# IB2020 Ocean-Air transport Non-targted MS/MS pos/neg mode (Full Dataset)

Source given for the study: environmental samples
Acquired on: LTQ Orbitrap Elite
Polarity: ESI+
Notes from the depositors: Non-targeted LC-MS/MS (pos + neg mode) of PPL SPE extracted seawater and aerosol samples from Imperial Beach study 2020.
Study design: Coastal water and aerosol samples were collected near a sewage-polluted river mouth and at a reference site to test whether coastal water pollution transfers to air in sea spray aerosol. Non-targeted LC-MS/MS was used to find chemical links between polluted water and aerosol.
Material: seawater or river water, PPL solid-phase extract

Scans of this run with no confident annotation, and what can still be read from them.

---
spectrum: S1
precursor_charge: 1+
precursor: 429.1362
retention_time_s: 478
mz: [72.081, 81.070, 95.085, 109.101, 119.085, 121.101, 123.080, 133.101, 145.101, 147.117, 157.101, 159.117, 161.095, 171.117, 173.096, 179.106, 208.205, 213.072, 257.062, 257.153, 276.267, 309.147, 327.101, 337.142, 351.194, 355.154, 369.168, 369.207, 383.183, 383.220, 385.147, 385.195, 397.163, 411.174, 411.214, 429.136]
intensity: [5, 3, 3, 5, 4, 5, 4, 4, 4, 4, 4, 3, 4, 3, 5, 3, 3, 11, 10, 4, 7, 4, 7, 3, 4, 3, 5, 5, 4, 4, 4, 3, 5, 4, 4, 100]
label: [null, "C6H9+", "C7H11+", "C8H13+", "C9H11+", "C9H13+", "C8H11O+", "C10H13+", "C11H13+", "C11H15+", "C12H13+", "C12H15+", "C11H13O+", "C13H15+", "C12H13O+", "C11H15O2+", null, "C8H14NaO5+", "C9H14NaO7+", null, null, null, null, null, null, null, null, null, null, null, "C16H26NaO9+ (CO2 lost)", null, null, null, null, "C17H26NaO11+ precursor"]
-> Tentative composition C17H26NaO11+. A better scan would help confirm this. (p = 0.79)

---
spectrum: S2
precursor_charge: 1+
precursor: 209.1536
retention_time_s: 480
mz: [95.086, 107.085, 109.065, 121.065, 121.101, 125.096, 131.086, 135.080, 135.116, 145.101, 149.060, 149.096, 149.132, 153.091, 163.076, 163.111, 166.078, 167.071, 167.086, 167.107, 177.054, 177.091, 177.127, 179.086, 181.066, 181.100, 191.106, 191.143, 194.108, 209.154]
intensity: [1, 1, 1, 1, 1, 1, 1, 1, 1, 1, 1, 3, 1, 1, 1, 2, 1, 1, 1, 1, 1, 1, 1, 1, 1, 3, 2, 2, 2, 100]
label: ["C7H11+", "C8H11+", "C7H9O+", "C8H9O+ (C5H12O lost)", "C9H13+ (C4H8O2 lost)", "C8H13O+ (C5H8O lost)", "C10H11+ (C3H10O2 lost)", "C9H11O+ (C4H10O lost)", "C10H15+ (C3H6O2 lost)", "C11H13+ (C2H8O2 lost)", null, "C10H13O+ (C3H8O lost)", "C11H17+ (C2H4O2 lost)", "C9H13O2+ (C4H8 lost)", null, "C11H15O+ (C2H6O lost)", null, null, null, "C10H15O2+ (C3H6 lost)", null, null, "C12H17O+ (CH4O lost)", null, null, null, null, "C13H19O+ (H2O lost)", null, "C13H21O2+ precursor"]
-> Likely formula C13H20O2 ([M+H]+, ion C13H21O2+). (p = 0.82)

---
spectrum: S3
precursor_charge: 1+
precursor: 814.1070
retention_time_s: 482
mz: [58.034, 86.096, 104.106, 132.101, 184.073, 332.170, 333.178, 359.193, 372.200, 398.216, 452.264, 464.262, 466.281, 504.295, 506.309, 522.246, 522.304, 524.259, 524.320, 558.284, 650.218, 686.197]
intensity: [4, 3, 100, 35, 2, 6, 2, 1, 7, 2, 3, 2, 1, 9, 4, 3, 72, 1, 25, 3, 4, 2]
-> Low-mass fragments fit 132.101 C6H14NO2+, 104.106 C5H14NO+. Commonly read as 104.106 (choline), though other structures fit. No confident formula. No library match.

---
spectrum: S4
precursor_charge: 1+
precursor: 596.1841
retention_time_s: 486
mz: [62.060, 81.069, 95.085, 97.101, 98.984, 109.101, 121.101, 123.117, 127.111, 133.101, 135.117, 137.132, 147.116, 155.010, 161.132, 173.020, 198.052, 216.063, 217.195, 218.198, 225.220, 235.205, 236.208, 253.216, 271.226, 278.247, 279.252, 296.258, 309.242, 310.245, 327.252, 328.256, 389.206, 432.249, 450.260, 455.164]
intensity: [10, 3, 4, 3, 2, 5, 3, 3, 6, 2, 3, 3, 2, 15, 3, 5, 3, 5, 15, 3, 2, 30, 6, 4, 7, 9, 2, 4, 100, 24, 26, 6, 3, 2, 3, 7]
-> Low-mass fragments fit 127.111 C8H15O+, 62.060 C2H8NO+. No confident formula. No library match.

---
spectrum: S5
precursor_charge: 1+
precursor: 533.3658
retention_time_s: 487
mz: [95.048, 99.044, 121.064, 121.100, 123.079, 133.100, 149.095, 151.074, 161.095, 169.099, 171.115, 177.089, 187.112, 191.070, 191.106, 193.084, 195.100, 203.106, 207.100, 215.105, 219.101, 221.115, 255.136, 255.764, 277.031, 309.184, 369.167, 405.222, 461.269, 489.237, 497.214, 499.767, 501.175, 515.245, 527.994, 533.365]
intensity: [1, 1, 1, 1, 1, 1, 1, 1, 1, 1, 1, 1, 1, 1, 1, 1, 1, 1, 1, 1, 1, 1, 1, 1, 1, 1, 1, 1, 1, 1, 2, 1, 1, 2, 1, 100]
label: ["C6H7O+", "C5H7O2+", "C8H9O+", "C9H13+", "C8H11O+", null, "C10H13O+", "C9H11O2+", "C11H13O+", null, "C13H15+", null, "C13H15O+", "C11H11O3+", "C12H15O2+", null, null, "C13H15O2+", "C12H15O3+", "C14H15O2+", "C13H15O3+", null, null, null, null, null, null, null, "C21H42NaO9+ (C5H12 lost)", null, null, null, null, null, null, "C26H54NaO9+ precursor"]
-> Likely formula C26H54O9 ([M+Na]+, ion C26H54NaO9+). This ion alone may not settle the call. (p = 0.89)

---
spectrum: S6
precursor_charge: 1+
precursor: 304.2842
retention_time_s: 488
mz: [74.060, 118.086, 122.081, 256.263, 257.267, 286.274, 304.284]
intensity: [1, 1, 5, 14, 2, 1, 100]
label: ["C3H8NO+", "C5H12NO2+", "C4H12NO3+", "C16H34NO+ (CH4O2 lost)", null, "C17H36NO2+ (H2O lost)", "C17H38NO3+ precursor"]
-> Tentatively N,N-bis(2-hydroxyethyl)tridecan-1-amine oxide, CCCCCCCCCCCCC[N+]([O-])(CCO)CCO or a related isomer (C17H37NO3, [M+H]+). (p = 0.69).
Possible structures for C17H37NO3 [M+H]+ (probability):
- N,N-bis(2-hydroxyethyl)tridecan-1-amine oxide, CCCCCCCCCCCCC[N+]([O-])(CCO)CCO (0.69)
- other (0.31)

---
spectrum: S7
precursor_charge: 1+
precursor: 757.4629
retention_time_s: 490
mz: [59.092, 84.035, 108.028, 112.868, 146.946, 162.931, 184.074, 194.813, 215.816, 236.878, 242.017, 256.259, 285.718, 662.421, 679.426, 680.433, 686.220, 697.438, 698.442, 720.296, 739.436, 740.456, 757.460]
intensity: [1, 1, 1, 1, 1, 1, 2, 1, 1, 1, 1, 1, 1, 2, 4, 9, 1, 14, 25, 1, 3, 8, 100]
label: [null, null, "C2H6NO4+", null, null, null, null, null, null, null, null, null, null, null, "C37H61NO10+•", "C37H62NO10+ (C5H3N lost)", null, "C40H61N2O8+ (C2H4O2 lost)", null, null, null, "C42H64N2O9+•", "C42H65N2O10+ precursor"]
-> Tentative composition C42H65N2O10+. A better scan would help confirm this. (p = 0.85)

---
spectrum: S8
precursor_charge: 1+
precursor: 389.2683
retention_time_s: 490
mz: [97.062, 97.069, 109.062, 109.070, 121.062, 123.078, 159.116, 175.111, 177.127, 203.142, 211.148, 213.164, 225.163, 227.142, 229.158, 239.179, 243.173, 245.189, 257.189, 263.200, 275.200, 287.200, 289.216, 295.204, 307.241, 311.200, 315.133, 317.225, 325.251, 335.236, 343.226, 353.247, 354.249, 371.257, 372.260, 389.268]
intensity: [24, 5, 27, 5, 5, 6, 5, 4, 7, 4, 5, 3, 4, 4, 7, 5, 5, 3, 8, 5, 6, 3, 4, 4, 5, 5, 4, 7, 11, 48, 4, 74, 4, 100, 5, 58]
label: [null, null, null, null, null, null, "C12H15+", null, "C12H17O+", null, "C16H19+", null, "C17H21+", "C16H19O+", "C16H21O+", "C18H23+", "C17H23O+", null, "C18H25O+", "C17H27O2+", "C18H27O2+", null, null, null, "C23H31+ (CH6O4 lost)", "C21H27O2+ (C3H10O2 lost)", null, "C24H29+ (H8O4 lost)", "C23H33O+ (CH2O2 + H2O lost)", "C24H31O+ (3 H2O lost)", "C22H31O3+ (C2H6O lost)", "C24H33O2+ (2 H2O lost)", null, "C24H35O3+ (H2O lost)", null, "C24H37O4+ precursor"]
-> Tentatively 12beta-Hydroxy-3-oxochol-4-en-24-oic Acid, CC(CCC(=O)O)C1CCC2C3CCC4=CC(=O)CCC4(C)C3CC(O)C12C or a related isomer (C24H36O4, [M+H]+). Likely class: Steroids and steroid derivatives. (p = 0.51).
Possible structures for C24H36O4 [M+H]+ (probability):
- 12beta-Hydroxy-3-oxochol-4-en-24-oic Acid, CC(CCC(=O)O)C1CCC2C3CCC4=CC(=O)CCC4(C)C3CC(O)C12C (0.34)
- 6beta-Hydroxy-3-oxochol-4-en-24-oic Acid, CC(CCC(=O)O)C1CCC2C3CC(O)C4=CC(=O)CCC4(C)C3CCC12C (0.05)
- other (0.61)

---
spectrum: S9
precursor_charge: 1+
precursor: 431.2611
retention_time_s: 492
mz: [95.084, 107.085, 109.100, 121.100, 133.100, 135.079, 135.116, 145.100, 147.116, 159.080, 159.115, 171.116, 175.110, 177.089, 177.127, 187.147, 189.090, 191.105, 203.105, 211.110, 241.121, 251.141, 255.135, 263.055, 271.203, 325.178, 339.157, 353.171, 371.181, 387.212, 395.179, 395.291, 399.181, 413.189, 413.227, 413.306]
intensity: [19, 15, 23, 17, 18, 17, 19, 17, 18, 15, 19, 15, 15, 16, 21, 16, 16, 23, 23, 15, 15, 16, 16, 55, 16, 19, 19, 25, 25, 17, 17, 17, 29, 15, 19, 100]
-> Low-mass fragments fit 159.080 C11H11O+, 147.116 C11H15+, 145.100 C11H13+, 135.116 C10H15+, 109.100 C8H13+, 107.085 C8H11+. No confident formula. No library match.

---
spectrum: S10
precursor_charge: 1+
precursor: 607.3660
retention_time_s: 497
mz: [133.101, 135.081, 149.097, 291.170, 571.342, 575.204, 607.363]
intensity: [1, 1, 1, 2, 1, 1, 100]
label: ["C10H13+", "C9H11O+", null, null, null, null, "C28H56NaO12+ precursor"]
-> [M+Na]+ of C28H56O12; best candidate, uncertain: CCCCCCCC(=O)OCCOCCOCCOCCOCCOCCOCCOCCOCCOCCO. This ion alone may not settle the call. (p = 0.52)

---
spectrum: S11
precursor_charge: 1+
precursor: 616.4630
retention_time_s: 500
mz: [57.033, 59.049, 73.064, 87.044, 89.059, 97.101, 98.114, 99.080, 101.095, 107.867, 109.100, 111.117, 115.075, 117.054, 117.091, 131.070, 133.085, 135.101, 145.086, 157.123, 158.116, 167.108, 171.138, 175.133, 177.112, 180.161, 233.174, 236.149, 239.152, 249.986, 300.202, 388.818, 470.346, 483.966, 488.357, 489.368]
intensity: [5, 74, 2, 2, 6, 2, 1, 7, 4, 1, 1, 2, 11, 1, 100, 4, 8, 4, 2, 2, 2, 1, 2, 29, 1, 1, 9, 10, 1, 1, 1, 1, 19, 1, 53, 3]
label: ["C3H5O+", "C3H7O+", null, null, "C4H9O2+ from *COC(C)CO", null, null, "C6H11O+", null, null, null, null, "C6H11O2+", null, "C6H13O2+", null, "C6H13O3+", null, null, null, null, null, null, "C9H19O3+", null, null, "C12H25O4+", "C10H22NO5+", null, null, null, null, null, null, null, null]
-> Likely PPG (10), CC(O)COC(C)COC(C)COC(C)COC(C)COC(C)COC(C)COC(C)COC(C)COC(C)CO (C30H62O11, [M+NH4]+). Likely class: Organooxygen compounds. (p = 0.87).
Possible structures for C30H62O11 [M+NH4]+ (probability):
- PPG (10), CC(O)COC(C)COC(C)COC(C)COC(C)COC(C)COC(C)COC(C)COC(C)COC(C)CO (0.87)
- CC(O)COC(C)COC(C)COC(C)COC(C)COCC(C)OCC(C)OCC(C)OCC(C)OCC(C)O (0.04)
- other (0.09)

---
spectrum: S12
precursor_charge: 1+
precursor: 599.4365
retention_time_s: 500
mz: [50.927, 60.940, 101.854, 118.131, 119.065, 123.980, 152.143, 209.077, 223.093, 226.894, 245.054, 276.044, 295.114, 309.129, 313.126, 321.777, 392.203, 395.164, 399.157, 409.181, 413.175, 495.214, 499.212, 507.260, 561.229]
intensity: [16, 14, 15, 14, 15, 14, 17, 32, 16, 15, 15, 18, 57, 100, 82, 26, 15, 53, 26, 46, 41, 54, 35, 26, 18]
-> Tentative composition C30H63O11+. A better scan would help confirm this.

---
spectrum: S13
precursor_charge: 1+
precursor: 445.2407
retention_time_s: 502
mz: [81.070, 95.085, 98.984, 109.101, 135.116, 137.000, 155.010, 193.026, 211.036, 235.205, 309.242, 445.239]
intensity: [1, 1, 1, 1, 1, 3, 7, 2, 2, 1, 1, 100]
label: ["C6H9+", "C7H11+", null, "C8H13+", "C10H15+", null, null, null, null, "C16H27O+", "C19H33O3+", "C20H38NaO9+ precursor"]
-> Likely formula C20H38O9 ([M+Na]+, ion C20H38NaO9+). This ion alone may not settle the call. (p = 0.70)

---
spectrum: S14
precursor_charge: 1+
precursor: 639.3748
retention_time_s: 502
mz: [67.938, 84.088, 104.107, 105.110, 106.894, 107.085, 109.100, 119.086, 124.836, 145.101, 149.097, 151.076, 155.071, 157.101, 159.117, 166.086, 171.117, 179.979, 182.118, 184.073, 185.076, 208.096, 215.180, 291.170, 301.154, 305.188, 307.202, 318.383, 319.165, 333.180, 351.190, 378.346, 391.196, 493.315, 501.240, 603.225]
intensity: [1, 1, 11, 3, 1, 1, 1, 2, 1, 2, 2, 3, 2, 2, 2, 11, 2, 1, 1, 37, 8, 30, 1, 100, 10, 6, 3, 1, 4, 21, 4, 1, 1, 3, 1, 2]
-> Low-mass fragments fit 166.086 C9H12NO2+, 104.107 C5H14NO+. No confident formula. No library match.

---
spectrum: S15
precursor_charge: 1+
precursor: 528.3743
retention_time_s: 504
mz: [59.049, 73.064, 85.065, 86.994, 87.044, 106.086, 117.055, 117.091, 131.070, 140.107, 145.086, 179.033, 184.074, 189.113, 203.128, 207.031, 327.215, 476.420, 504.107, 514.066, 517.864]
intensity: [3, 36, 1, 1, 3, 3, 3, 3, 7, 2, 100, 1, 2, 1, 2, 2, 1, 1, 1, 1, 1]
label: [null, "C4H9O+", null, null, null, null, null, null, "C6H11O3+", null, "C7H13O3+", null, null, null, null, null, null, null, null, null, null]
-> Likely formula C25H50O10 ([M+NH4]+, ion C25H54NO10+). (p = 0.82)

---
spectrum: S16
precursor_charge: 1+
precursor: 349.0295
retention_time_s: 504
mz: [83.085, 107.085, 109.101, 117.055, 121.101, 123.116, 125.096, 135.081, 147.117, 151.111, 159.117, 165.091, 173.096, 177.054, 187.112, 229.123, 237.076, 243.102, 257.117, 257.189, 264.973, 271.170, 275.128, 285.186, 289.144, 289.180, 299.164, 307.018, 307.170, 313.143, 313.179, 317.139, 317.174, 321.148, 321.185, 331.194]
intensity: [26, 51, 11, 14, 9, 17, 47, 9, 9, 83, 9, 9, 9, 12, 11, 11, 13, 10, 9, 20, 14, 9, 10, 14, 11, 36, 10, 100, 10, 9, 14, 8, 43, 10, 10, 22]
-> Mass differences fit C2H2O to 307.018. Low-mass fragments fit 147.117 C11H15+, 125.096 C8H13O+, 123.116 C9H15+, 121.101 C9H13+, 117.055 C5H9O3+, 109.101 C8H13+, 107.085 C8H11+, 83.085 C6H11+. Formula candidates: C10H15NaO10P+ (57% of fragment height). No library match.
